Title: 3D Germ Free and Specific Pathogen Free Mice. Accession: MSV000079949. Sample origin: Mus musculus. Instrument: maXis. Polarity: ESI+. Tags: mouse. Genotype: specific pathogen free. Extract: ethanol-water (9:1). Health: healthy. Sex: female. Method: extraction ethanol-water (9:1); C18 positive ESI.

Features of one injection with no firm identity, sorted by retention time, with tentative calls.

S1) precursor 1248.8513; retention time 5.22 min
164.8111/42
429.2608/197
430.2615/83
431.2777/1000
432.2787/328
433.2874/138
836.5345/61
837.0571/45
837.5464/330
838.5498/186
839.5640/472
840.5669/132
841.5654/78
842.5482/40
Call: Ion formula probably C63H114N11O14+.
Candidates for C63H113N11O14 [M+H]+, with the chance of each: CC=CCC(C)C(O)C1C(=O)NC(CC)C(=O)N(C)C(CO)C(=O)N(C)C(CC(C)(C)O)C(=O)NC(C(C)C)C(=O)N(C)C(CC(C)C)C(=O)NC(C)C(=O)NC(C)C(=O)N(C)C(CC(C)C)C(=O)N(C)C(CC(C)C)C(=O)N(C)C(C(C)C)C(=O)N1C 10% | other 90%

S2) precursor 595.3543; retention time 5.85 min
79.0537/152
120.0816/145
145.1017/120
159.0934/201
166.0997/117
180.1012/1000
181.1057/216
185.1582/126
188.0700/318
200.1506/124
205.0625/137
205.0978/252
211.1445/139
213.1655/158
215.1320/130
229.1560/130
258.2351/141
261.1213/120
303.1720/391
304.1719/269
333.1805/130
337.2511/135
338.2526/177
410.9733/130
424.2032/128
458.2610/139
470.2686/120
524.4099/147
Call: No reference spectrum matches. No formula scored well. Low-mass fragments fit 145.1017 C11H13+, 120.0816 C8H10N+, 79.0537 C6H7+.

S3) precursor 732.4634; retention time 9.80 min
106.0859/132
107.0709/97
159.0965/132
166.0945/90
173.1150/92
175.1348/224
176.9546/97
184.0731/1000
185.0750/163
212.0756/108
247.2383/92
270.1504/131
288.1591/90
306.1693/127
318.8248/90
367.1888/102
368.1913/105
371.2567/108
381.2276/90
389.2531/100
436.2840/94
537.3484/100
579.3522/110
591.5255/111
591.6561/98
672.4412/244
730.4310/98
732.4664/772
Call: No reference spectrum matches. No formula scored well. Precursor loses C2H4O2 to 672.4412. Low-mass fragments fit 107.0709 C4H11O3+, 106.0859 C4H12NO2+.

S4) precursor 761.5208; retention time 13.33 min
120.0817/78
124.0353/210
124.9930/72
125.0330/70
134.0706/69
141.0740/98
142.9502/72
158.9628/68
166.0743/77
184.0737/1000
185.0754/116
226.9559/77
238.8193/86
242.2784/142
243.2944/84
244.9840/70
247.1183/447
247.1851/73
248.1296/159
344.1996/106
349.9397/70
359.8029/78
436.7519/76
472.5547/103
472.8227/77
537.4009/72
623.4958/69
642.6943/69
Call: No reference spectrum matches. No formula scored well. Low-mass fragments fit 134.0706 C7H8N3+, 120.0817 C8H10N+.
